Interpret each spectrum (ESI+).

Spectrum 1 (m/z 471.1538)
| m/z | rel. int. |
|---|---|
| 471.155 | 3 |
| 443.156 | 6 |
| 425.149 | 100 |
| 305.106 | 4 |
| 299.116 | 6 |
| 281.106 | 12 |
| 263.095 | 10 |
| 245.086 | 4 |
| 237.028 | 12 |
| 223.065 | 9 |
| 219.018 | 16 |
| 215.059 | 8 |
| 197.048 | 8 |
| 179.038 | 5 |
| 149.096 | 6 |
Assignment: Losses from the precursor: CH2O2 to 425.149. Fragments with one fitting formula: 149.096 C10H13O+. Observed at 1.9 min.

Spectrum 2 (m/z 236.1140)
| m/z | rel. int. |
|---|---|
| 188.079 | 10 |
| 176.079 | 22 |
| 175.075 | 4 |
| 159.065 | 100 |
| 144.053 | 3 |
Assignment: Tentatively triacetin, CC(=O)OCC(COC(C)=O)OC(C)=O (C9H14O6, [M+NH4]+). This scan alone may not settle the call. Observed at 1.9 min.
Peaks: 159.065 C7H11O4+ (C2H7NO2 lost)
Possible structures for C9H14O6 [M+NH4]+ (probability): triacetin, CC(=O)OCC(COC(C)=O)OC(C)=O 0.50 | something else 0.50

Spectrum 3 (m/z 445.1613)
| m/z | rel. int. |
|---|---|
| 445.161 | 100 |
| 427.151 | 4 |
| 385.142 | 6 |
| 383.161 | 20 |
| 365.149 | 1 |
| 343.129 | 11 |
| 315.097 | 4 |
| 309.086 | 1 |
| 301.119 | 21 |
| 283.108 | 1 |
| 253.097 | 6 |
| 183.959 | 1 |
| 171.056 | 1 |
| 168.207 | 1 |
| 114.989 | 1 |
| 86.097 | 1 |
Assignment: Likely metal adduct ion. Observed at 2.0 min.

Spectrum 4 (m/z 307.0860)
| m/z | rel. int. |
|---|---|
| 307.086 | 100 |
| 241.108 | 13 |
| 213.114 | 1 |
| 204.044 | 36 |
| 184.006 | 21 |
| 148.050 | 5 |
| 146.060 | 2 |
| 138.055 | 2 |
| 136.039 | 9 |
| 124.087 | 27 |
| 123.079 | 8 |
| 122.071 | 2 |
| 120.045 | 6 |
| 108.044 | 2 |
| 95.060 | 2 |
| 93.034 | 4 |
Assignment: Likely Cc1cc(C)nc(NS(=O)(=O)c2ccc(NC=O)cc2)n1 (C13H14N4O3S, [M+H]+). Likely class: Benzene and substituted derivatives. Observed at 2.0 min.
Peaks: 93.034 C6H5O+ | 95.060 C5H7N2+ | 108.044 C6H6NO+ (C7H9N3O2S lost) | 120.045 C7H6NO+ (piece *c1ccc(NC=O)cc1) | 122.071 C6H8N3+ (piece *Nc1nc(C)cc(C)n1) | 123.079 C6H9N3+• | 124.087 C6H10N3+ (piece *Nc1nc(C)cc(C)n1) | 136.039 C7H6NO2+ (C6H9N3OS lost) | 138.055 C7H8NO2+ (C6H7N3OS lost) | 146.060 C9H8NO+ (C4H7N3O2S lost) | 148.050 C7H6N3O+ (C6H9NO2S lost) | 184.006 C7H6NO3S+ (piece *S(=O)(=O)c1ccc(NC=O)cc1) | 204.044 C6H10N3O3S+ (C7H5N lost) | 241.108 C13H13N4O+ (H2O2S lost) | 307.086 C13H15N4O3S+ precursor
Possible structures for C13H14N4O3S [M+H]+ (probability): Cc1cc(C)nc(NS(=O)(=O)c2ccc(NC=O)cc2)n1 0.73 | something else 0.27

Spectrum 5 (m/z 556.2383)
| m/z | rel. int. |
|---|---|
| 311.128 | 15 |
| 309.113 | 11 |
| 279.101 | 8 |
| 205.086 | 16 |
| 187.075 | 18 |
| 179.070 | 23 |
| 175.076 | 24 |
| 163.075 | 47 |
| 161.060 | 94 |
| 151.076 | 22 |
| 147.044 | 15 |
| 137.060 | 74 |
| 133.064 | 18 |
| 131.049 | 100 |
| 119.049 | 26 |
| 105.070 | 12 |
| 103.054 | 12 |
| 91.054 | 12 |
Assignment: Tentatively COc1cc(C(OC2OC(CO)C(O)C(O)C2O)C(CO)Oc2ccc(C=CCO)cc2OC)ccc1O or a related isomer (C26H34O12, [M+NH4]+). Observed at 2.0 min.
Peaks: 91.054 C7H7+ | 103.054 C8H7+ | 105.070 C8H9+ | 119.049 C8H7O+ | 131.049 C9H7O+ | 133.064 C9H9O+ | 137.060 C8H9O2+ | 147.044 C9H7O2+ | 151.076 C9H11O2+ | 161.060 C10H9O2+ | 163.075 C10H11O2+ | 175.076 C11H11O2+ | 179.070 C10H11O3+ | 187.075 C12H11O2+ | 205.086 C12H13O3+ | 279.101 C18H15O3+
Possible structures for C26H34O12 [M+NH4]+ (probability): Citrusin A, COc1cc(C=CCO)ccc1OC(CO)C(O)c1ccc(OC2OC(CO)C(O)C(O)C2O)c(OC)c1 0.30 | COc1ccc(C(OC2OC(CO)C(O)C(O)C2O)C(CO)Oc2ccc(C=CCO)cc2OC)cc1O 0.13 | COc1cc(C(OC2OC(CO)C(O)C(O)C2O)C(CO)Oc2ccc(C=CCO)cc2OC)ccc1O 0.11 | COc1cc(C(O)C(CO)Oc2ccc(C=CCOC3OC(CO)C(O)C(O)C3O)cc2OC)ccc1O 0.07 | COc1cc(C(O)C(COC2OC(CO)C(O)C(O)C2O)Oc2ccc(C=CCO)cc2OC)ccc1O 0.07 | something else 0.32

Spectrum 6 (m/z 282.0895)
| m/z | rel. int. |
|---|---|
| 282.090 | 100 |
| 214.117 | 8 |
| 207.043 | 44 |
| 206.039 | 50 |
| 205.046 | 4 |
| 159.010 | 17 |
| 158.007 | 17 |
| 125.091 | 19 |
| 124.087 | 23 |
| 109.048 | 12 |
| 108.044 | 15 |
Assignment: Fragments with one fitting formula: 124.087 C6H10N3+, 108.044 C6H6NO+. Observed at 2.0 min.

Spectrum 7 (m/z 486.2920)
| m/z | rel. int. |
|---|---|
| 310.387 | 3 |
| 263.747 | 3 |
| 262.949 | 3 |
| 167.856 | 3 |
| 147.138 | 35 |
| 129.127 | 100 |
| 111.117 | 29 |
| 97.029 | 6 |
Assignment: C21H44NO11+; most likely C21H40O11 as [M+NH4]+. No structure assigned. Observed at 2.1 min.
Peaks: 97.029 C5H5O2+ | 111.117 C8H15+ | 129.127 C8H17O+ | 147.138 C8H19O2+

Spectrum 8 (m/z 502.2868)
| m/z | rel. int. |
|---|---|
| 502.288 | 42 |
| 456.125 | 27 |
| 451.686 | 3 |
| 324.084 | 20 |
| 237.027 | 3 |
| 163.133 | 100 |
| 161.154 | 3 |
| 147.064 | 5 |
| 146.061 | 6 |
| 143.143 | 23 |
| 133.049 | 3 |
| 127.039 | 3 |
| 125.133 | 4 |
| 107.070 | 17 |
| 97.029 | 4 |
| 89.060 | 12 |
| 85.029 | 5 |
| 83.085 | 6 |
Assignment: Fragments with one fitting formula: 163.133 C8H19O3+, 143.143 C9H19O+, 107.070 C4H11O3+, 89.060 C4H9O2+, 83.085 C6H11+. Candidate ion formulas, none certain: C21H44NO12+ (69% of fragment height). Observed at 2.2 min.

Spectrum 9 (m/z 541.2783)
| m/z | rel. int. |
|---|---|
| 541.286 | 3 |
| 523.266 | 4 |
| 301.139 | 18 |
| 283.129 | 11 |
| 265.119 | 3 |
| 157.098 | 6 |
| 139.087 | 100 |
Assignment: Fragments with one fitting formula: 157.098 C7H13N2O2+, 139.087 C7H11N2O+. Observed at 2.2 min.

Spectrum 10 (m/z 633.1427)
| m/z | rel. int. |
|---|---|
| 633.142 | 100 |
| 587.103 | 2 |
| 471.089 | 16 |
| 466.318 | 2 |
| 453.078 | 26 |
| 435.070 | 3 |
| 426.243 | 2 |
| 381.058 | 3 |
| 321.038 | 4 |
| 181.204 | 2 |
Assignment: Composition C27H30NaO16+; not identified further. Likely class: Flavonoids. Observed at 2.2 min.
Peaks: 321.038 C16H10NaO6+ | 381.058 C18H14NaO8+ | 435.070 C21H16NaO9+ (C6H14O7 lost) | 471.089 C21H20NaO11+ (C6H10O5 lost) | 633.142 C27H30NaO16+ precursor

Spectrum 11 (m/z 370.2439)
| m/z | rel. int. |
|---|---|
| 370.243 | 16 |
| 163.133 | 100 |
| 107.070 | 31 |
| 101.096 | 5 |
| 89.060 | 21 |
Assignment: Candidate ion formulas, none certain: C16H36NO8+ (92% of fragment height). If right, neutral C16H32O8, [M+NH4]+. Assuming C16H36NO8+: assigned ions: 163.133 C8H19O3+, 107.070 C4H11O3+, 101.096 C6H13O+, 89.060 C4H9O2+. Observed at 2.2 min.

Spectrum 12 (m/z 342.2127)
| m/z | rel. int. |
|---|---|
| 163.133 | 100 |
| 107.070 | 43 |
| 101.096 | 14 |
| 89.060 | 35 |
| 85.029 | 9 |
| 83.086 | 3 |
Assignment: Likely CCCCOCCOCCOC1OC(CO)C(O)C(O)C1O or a close isomer (C14H28O8, [M+NH4]+). Likely class: Organooxygen compounds. Observed at 2.2 min.
Peaks: 85.029 C4H5O2+ | 89.060 C4H9O2+ | 101.096 C6H13O+ | 107.070 C4H11O3+ | 163.133 C8H19O3+ (C6H13NO5 lost)
Possible structures for C14H28O8 [M+NH4]+ (probability): CCCCOCCOCCOC1OC(CO)C(O)C(O)C1O 0.74 | something else 0.26

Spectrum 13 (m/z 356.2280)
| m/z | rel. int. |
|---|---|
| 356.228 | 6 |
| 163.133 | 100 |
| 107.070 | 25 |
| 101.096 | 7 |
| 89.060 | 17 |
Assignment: Best ion formula, uncertain: C15H34NO8+. Observed at 2.2 min.
Peaks: 89.060 C4H9O2+ | 101.096 C6H13O+ | 107.070 C4H11O3+ | 163.133 C8H19O3+ (C7H15NO5 lost) | 356.228 C15H34NO8+ precursor

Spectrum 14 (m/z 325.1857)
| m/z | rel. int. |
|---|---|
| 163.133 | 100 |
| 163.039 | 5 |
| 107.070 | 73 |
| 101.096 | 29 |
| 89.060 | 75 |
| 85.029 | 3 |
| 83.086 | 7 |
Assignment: Likely CCCCOCCOCCOC1OC(CO)C(O)C(O)C1O or a close isomer (C14H28O8, [M+H]+). Likely class: Organooxygen compounds. Observed at 2.2 min.
Peaks: 83.086 C6H11+ | 89.060 C4H9O2+ | 101.096 C6H13O+ | 107.070 C4H11O3+ | 163.039 C9H7O3+ (C5H22O5 lost) | 163.133 C8H19O3+ (C6H10O5 lost)
Possible structures for C14H28O8 [M+H]+ (probability): CCCCOCCOCCOC1OC(CO)C(O)C(O)C1O 0.72 | something else 0.28

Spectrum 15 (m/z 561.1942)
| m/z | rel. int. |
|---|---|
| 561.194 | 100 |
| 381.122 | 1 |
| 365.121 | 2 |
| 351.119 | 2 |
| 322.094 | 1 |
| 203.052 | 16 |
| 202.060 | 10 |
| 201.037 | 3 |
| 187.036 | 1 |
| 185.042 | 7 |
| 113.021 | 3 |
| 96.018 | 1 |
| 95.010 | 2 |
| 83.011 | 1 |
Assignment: Tentatively COc1cc(C(OC2OC(CO)C(O)C(O)C2O)C(CO)Oc2ccc(C=CCO)cc2OC)ccc1O or a related isomer (C26H34O12, [M+Na]+). Likely class: Organooxygen compounds. Observed at 2.2 min.
Peaks: 83.011 C2H4NaO2+ | 95.010 C3H4NaO2+ | 113.021 C3H6NaO3+ | 185.042 C6H10NaO5+ | 201.037 C6H10NaO6+ | 202.060 C10H11NaO3+• | 203.052 C6H12NaO6+ | 365.121 C16H22NaO8+ (C10H12O4 lost) | 561.194 C26H34NaO12+ precursor
Possible structures for C26H34O12 [M+Na]+ (probability): COc1cc(C(OC2OC(CO)C(O)C(O)C2O)C(CO)Oc2ccc(C=CCO)cc2OC)ccc1O 0.23 | COc1ccc(C(OC2OC(CO)C(O)C(O)C2O)C(CO)Oc2ccc(C=CCO)cc2OC)cc1O 0.10 | Citrusin A, COc1cc(C=CCO)ccc1OC(CO)C(O)c1ccc(OC2OC(CO)C(O)C(O)C2O)c(OC)c1 0.06 | COc1cc(C(O)C(COC2OC(CO)C(O)C(O)C2O)Oc2ccc(C=CCO)cc2OC)ccc1O 0.05 | something else 0.56

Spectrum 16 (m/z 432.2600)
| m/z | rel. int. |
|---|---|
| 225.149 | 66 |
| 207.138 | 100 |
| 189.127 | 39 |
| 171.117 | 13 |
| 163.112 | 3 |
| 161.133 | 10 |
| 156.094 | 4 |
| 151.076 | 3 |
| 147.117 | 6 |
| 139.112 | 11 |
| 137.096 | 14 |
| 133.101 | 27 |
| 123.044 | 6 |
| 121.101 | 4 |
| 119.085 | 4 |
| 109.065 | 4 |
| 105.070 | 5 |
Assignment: Candidate ion formulas, none certain: C21H38NO8+ (98% of fragment height). If right, neutral C21H34O8, [M+NH4]+. Assuming C21H38NO8+: assigned ions: 225.149 C13H21O3+, 207.138 C13H19O2+, 189.127 C13H17O+, 171.117 C13H15+, 161.133 C12H17+, 147.117 C11H15+, 139.112 C9H15O+, 137.096 C9H13O+, 133.101 C10H13+, 123.044 C7H7O2+, 121.101 C9H13+, 105.070 C8H9+. Observed at 2.3 min.

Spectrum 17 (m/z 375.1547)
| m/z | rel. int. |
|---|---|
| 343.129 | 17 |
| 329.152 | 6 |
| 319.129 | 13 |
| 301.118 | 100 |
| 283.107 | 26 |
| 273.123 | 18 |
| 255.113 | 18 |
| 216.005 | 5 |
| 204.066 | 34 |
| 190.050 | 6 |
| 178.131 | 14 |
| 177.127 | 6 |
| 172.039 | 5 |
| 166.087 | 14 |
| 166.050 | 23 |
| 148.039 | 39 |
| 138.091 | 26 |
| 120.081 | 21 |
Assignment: C19H23N2O6+; most likely C19H22N2O6 as [M+H]+. No structure assigned. Observed at 2.3 min.
Peaks: 120.081 C8H10N+ | 138.091 C8H12NO+ | 148.039 C8H6NO2+ | 166.050 C8H8NO3+ | 166.087 C9H12NO2+ | 172.039 C10H6NO2+ | 177.127 C12H17O+ (C7H6N2O5 lost) | 190.050 C10H8NO3+ (C9H15NO3 lost) | 204.066 C11H10NO3+ (C8H13NO3 lost) | 255.113 C15H15N2O2+ (C4H8O4 lost) | 273.123 C15H17N2O3+ (C4H6O3 lost) | 283.107 C16H15N2O3+ (C3H8O3 lost) | 301.118 C16H17N2O4+ (C3H6O2 lost) | 319.129 C16H19N2O5+ (C3H4O lost) | 343.129 C18H19N2O5+ (CH4O lost)

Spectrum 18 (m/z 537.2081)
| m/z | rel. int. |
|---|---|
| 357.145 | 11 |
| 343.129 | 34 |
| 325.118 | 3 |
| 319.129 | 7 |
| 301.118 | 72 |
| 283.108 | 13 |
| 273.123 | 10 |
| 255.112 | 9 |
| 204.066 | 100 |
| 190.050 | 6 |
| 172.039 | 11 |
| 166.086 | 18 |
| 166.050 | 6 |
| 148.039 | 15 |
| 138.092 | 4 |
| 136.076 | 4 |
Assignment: C25H33N2O11+; most likely C25H32N2O11 as [M+H]+. No structure assigned. Observed at 2.3 min.
Peaks: 148.039 C8H6NO2+ | 166.050 C8H8NO3+ | 166.086 C9H12NO2+ | 172.039 C10H6NO2+ | 190.050 C10H8NO3+ | 204.066 C11H10NO3+ | 255.112 C15H15N2O2+ | 273.123 C15H17N2O3+ | 283.108 C16H15N2O3+ | 301.118 C16H17N2O4+ | 319.129 C16H19N2O5+ | 343.129 C18H19N2O5+ (C7H14O6 lost) | 357.145 C19H21N2O5+ (C6H12O6 lost)

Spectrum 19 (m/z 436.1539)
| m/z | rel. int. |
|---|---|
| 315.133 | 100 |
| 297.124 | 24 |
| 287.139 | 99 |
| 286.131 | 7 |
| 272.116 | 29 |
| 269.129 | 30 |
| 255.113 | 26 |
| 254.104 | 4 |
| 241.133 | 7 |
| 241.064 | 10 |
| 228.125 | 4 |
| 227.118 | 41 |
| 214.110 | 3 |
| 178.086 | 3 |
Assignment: Best ion formula, uncertain: C20H26N3O6S+. Observed at 2.3 min.
Peaks: 227.118 C14H15N2O+ | 241.133 C15H17N2O+ (C5H9NO5S lost) | 255.113 C15H15N2O2+ (C5H11NO4S lost) | 269.129 C16H17N2O2+ (C4H9NO4S lost) | 287.139 C16H19N2O3+ (C4H7NO3S lost) | 297.124 C17H17N2O3+ (C3H9NO3S lost) | 315.133 C17H19N2O4+ (C3H7NO2S lost)

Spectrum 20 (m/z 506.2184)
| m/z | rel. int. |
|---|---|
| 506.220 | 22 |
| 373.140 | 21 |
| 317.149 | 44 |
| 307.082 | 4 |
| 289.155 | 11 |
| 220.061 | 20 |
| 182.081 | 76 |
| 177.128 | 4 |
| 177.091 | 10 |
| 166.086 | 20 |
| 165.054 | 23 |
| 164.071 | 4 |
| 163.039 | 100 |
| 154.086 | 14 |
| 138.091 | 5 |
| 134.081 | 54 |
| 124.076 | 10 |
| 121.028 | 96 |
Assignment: Fragments with one fitting formula: 154.086 C8H12NO2+, 138.091 C8H12NO+, 134.081 C5H12NO3+, 124.076 C7H10NO+. Observed at 2.4 min.

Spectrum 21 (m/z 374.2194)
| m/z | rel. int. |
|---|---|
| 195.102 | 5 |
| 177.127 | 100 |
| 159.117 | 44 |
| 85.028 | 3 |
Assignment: Best ion formula, uncertain: C18H32NO7+. Observed at 2.4 min.
Peaks: 159.117 C12H15+ | 177.127 C12H17O+ (C6H15NO6 lost) | 195.102 C11H15O3+ (C7H17NO4 lost)

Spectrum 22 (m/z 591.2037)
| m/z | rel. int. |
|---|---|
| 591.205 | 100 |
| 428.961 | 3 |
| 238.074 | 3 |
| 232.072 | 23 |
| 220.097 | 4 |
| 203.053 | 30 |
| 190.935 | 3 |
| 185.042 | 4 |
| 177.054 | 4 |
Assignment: C27H36NaO13+; most likely C27H36O13 as [M+Na]+. No structure assigned. This scan alone may not settle the call. Observed at 2.4 min.
Peaks: 177.054 C10H9O3+ | 185.042 C6H10NaO5+ | 203.053 C6H12NaO6+ | 591.205 C27H36NaO13+ precursor
Possible structures for C27H36O13 [M+Na]+ (probability): Guaiacylglycerol beta-sinapyl ether 7-O-glucoside, COc1cc(C(OC2OC(CO)C(O)C(O)C2O)C(CO)Oc2c(OC)cc(C=CCO)cc2OC)ccc1O 0.37 | COc1cc(C=CCO)ccc1OC(CO)C(OC1OC(CO)C(O)C(O)C1O)c1cc(OC)c(O)c(OC)c1 0.11 | Citrusin B, COc1cc(C(O)C(CO)Oc2c(OC)cc(C=CCO)cc2OC)ccc1OC1OC(CO)C(O)C(O)C1O 0.05 | something else 0.47

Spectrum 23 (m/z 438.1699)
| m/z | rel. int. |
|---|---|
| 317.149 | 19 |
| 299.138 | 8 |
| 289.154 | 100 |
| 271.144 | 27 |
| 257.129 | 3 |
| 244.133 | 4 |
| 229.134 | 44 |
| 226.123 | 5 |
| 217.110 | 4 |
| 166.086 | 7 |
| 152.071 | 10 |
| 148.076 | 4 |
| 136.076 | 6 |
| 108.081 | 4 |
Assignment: Candidate ion formulas, none certain: C20H28N3O6S+ (100% of fragment height). If right, neutral C20H27N3O6S, [M+H]+. Assuming C20H28N3O6S+: assigned ions: 317.149 C17H21N2O4+, 299.138 C17H19N2O3+, 289.154 C16H21N2O3+, 271.144 C16H19N2O2+, 229.134 C14H17N2O+, 166.086 C9H12NO2+, 152.071 C8H10NO2+, 148.076 C9H10NO+, 136.076 C8H10NO+, 108.081 C7H10N+. Observed at 2.4 min.

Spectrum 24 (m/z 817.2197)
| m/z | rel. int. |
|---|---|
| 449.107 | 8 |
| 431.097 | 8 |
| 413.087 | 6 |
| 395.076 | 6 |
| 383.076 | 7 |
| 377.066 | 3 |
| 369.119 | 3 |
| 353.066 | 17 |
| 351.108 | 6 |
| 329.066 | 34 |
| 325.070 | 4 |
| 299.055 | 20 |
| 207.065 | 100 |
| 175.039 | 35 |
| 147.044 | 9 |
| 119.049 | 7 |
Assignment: Tentatively 7-O-(6-sinapoylglucosyl)isoorientin, COc1cc(C=CC(=O)OCC2OC(Oc3cc4oc(-c5ccc(O)c(O)c5)cc(=O)c4c(O)c3C3OC(CO)C(O)C(O)C3O)C(O)C(O)C2O)cc(OC)c1O or a related isomer (C38H40O20, [M+H]+). Likely class: Flavonoids. Observed at 2.4 min.
Peaks: 119.049 C8H7O+ | 147.044 C9H7O2+ | 175.039 C10H7O3+ | 207.065 C11H11O4+ | 299.055 C16H11O6+ | 329.066 C17H13O7+ | 351.108 C17H19O8+ | 353.066 C19H13O7+ | 383.076 C20H15O8+ | 395.076 C21H15O8+ | 413.087 C21H17O9+ | 431.097 C21H19O10+ | 449.107 C21H21O11+
Possible structures for C38H40O20 [M+H]+ (probability): 7-O-(6-sinapoylglucosyl)isoorientin, COc1cc(C=CC(=O)OCC2OC(Oc3cc4oc(-c5ccc(O)c(O)c5)cc(=O)c4c(O)c3C3OC(CO)C(O)C(O)C3O)C(O)C(O)C2O)cc(OC)c1O 0.27 | something else 0.73

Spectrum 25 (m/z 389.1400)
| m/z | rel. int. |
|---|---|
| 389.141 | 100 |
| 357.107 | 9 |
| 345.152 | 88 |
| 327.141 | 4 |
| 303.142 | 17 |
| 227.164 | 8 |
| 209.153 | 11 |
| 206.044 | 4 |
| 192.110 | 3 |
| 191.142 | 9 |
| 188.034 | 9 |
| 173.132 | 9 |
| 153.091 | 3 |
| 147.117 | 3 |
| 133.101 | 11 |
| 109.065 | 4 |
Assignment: Fragments with one fitting formula: 173.132 C13H17+, 133.101 C10H13+. Observed at 2.4 min.

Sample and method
Organism or sample type: Cucumis melo
MS platform: Q Exactive
Treatment: uninoculated control
Material: leaf 6
Dataset: bacterized plants
